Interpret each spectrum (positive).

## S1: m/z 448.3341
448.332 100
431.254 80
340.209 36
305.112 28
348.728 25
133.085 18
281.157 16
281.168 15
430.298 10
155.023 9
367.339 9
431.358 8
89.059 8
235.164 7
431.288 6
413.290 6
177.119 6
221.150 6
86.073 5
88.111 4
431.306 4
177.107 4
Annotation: By mass alone: 89.059 C4H9O2+, 88.111 C5H14N+. Formula: undetermined. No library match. Retention time: 105 s.

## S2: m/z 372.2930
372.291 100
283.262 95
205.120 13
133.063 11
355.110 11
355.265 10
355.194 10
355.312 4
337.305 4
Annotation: Candidate ion formulas, none certain: C21H42NO2S+ (score 0.27, explains 37%). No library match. Retention time: 109 s.

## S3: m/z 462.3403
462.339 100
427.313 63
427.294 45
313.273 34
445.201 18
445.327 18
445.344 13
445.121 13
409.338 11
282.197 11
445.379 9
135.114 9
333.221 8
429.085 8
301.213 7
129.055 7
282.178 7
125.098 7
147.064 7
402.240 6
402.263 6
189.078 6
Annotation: By mass alone: 129.055 C6H9O3+. Formula: undetermined. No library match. Retention time: 110 s.

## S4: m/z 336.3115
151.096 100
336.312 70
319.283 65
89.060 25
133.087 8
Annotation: [M+NH4]+ of C18H38O4; a weak lead is Triethylene Glycol Monododecyl Ether, CCCCCCCCCCCCOCCOCCOCCO or something close to it. Class: Organooxygen compounds. Confidence 0.70. Retention time: 111 s.
Peak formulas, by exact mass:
  m/z 151.096 C6H15O4+ loss of C12H27N
  m/z 319.283 C18H39O4+ loss of NH3
  m/z 336.312 C18H42NO4+ (precursor)
Structure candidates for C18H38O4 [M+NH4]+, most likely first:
  Triethylene Glycol Monododecyl Ether, CCCCCCCCCCCCOCCOCCOCCO 70%
  2-[2-[2-(10-methylundecoxy)ethoxy]ethoxy]ethanol, CC(C)CCCCCCCCCOCCOCCOCCO 6%
  2-[2-[2-(3-methylundecoxy)ethoxy]ethoxy]ethanol, CCCCCCCCC(C)CCOCCOCCOCCO 5%
  2-[2-[2-(9-methylundecoxy)ethoxy]ethoxy]ethanol, CCC(C)CCCCCCCCOCCOCCOCCO 4%
  2-[2-[2-(5-methylundecoxy)ethoxy]ethoxy]ethanol, CCCCCCC(C)CCCCOCCOCCOCCO 3%
  something else 12%

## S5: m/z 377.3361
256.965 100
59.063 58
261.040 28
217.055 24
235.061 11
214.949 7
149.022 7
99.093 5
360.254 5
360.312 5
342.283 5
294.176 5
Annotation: The ion is C20H45N2O4+. This ion alone may not settle the call. Retention time: 112 s.

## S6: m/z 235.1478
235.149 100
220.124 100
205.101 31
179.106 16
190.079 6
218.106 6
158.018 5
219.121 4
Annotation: Candidate ion formulas, none certain: C18H19+ (score 0.88, explains 40%). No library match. Retention time: 114 s.

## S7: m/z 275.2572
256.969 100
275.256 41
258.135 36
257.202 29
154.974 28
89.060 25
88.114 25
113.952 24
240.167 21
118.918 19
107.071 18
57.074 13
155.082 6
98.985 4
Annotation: Tentative composition C16H35O3+. This ion alone may not settle the call. Retention time: 114 s.

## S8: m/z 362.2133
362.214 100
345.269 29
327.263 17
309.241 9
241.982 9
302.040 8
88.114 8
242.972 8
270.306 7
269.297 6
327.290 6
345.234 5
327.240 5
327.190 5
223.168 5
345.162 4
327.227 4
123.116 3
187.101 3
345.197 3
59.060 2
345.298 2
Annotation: Tentative composition C19H33NNaO2S+. This ion alone may not settle the call. Retention time: 114 s.

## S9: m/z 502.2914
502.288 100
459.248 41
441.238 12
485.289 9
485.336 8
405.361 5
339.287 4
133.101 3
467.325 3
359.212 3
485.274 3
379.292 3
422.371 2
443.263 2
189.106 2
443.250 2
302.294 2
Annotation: Tentatively the lipid LPE 18:1 (C23H46NO7P, [M+Na]+). A better scan would help confirm this. Confidence 0.56. Retention time: 114 s.
Peak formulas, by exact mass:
  m/z 133.101 C10H13+
  m/z 339.287 C19H40NaO3+ loss of C4H6NO4P
  m/z 441.238 C21H39NaO6P+ loss of C2H7NO
  m/z 443.250 C21H41NaO6P+ loss of C2H5NO
  m/z 459.248 C21H41NaO7P+ loss of C2H5N
  m/z 502.288 C23H46NNaO7P+ (precursor)

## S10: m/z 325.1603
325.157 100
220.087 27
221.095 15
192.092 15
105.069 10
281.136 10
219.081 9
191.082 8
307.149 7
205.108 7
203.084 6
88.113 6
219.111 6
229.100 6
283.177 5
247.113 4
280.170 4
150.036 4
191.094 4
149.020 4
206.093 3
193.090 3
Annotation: Losses from the precursor: H2O to 307.149, C6H6 to 247.113. Formula: undetermined. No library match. Retention time: 117 s.

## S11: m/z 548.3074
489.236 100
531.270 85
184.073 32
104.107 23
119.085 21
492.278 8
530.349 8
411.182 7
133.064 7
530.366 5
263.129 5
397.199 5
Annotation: Losses from the precursor: C3H9N to 489.236. By mass alone: 119.085 C9H11+, 104.107 C5H14NO+. Possible markers: 104.107 (choline). Formula: undetermined. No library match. Retention time: 117 s.

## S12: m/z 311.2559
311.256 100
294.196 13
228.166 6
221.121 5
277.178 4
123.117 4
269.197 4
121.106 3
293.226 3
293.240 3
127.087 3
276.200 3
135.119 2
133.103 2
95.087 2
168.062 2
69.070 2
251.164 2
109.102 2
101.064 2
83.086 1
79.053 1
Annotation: Tentative composition C19H35O3+. This spectrum alone may not be enough to confirm it. Retention time: 119 s.

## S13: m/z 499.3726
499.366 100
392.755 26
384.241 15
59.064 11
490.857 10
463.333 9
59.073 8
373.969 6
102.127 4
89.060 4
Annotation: By mass alone: 102.127 C6H16N+, 89.060 C4H9O2+. Possible markers: 89.060 (polyethylene glycol unit). Formula: undetermined. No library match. Retention time: 120 s.

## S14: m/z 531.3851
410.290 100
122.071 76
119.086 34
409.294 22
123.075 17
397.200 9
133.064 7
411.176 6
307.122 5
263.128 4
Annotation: By mass alone: 122.071 C6H8N3+, 119.086 C9H11+. Formula: undetermined. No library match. Retention time: 120 s.

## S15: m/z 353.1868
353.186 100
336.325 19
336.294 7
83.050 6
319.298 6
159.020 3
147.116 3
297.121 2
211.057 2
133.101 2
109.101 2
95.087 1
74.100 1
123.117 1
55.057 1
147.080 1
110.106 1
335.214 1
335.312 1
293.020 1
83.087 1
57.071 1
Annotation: By mass alone: 147.116 C11H15+, 133.101 C10H13+, 123.117 C9H15+, 109.101 C8H13+. Formula: undetermined. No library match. Retention time: 122 s.

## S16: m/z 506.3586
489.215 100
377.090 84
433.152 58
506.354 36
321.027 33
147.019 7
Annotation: Tentative composition C26H53NO6P+. Some main peaks are unassigned, so the spectrum may be mixed. Retention time: 123 s.

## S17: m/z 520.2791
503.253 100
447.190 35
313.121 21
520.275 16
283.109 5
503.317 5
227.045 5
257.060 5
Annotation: Losses from the precursor: NH3 to 503.253. Candidate ion formulas, none certain: C30H38N3O5+ (score 0.71, explains 83%); C28H37F3N3O3+ (score 0.12, explains 87%). If C30H38N3O5+: fragments: 503.253 C30H35N2O5+, 447.190 C26H27N2O5+, 227.045 C12H7N2O3+. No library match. Retention time: 123 s.

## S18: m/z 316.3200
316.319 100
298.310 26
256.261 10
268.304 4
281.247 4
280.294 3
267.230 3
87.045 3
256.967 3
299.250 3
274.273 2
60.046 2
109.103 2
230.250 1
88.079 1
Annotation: Losses from the precursor: H2O to 298.310. By mass alone: 87.045 C4H7O2+. Formula: undetermined. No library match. Retention time: 124 s.

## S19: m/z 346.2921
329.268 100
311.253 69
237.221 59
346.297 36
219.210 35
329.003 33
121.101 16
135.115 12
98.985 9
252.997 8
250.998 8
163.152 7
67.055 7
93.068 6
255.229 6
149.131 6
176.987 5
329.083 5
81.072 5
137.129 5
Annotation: By mass alone: 121.101 C9H13+, 67.055 C5H7+. Formula: undetermined. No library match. Retention time: 124 s.

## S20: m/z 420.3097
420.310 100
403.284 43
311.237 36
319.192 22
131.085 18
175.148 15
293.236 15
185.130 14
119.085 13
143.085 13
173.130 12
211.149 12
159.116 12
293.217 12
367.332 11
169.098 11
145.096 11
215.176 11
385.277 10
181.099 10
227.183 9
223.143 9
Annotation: Tentative composition C25H42NO4+. Confidence 0.89. Retention time: 124 s.
Peak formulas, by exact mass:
  m/z 119.085 C9H11+
  m/z 131.085 C10H11+
  m/z 143.085 C11H11+
  m/z 159.116 C12H15+
  m/z 175.148 C13H19+
  m/z 211.149 C16H19+
  m/z 293.236 C18H31NO2+•
  m/z 311.237 C22H31O+ loss of C3H11NO3
  m/z 319.192 C19H27O4+ loss of C6H15N
  m/z 403.284 C25H39O4+ loss of NH3
  m/z 420.310 C25H42NO4+ (precursor)

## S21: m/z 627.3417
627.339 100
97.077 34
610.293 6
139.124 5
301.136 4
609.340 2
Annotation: By mass alone: 139.124 C8H15N2+, 97.077 C5H9N2+. Formula: undetermined. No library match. Retention time: 126 s.

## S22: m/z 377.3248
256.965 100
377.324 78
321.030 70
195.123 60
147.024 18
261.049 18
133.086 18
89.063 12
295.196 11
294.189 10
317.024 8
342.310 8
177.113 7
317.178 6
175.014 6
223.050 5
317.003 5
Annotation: Tentative composition C21H45O5+. Retention time: 127 s.

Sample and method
Organism: Homo sapiens
Study design: Lipidomics of HuH-7_Lok liver cells with stable overexpression of NAFLD-associated genes (TM6SF2 wild type and E167K variant) or antisense knockdown, grown in delipidated serum medium and loaded with oleic acid. The design compares variant and wild-type overexpression with vector controls, and knockdown with scrambled controls.
This injection: genotype: empty vector; treatment: BSA-oleic acid; material: cells; method: positive mode QTOF; dose: 200 uM; time: 24 hours; medium: delipidated serum DMEM; strain: HuH-7_Lok
Study: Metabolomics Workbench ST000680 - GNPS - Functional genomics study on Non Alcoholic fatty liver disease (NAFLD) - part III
Tags: Metabolomics Workbench, ST000680, MS analysis
Accession: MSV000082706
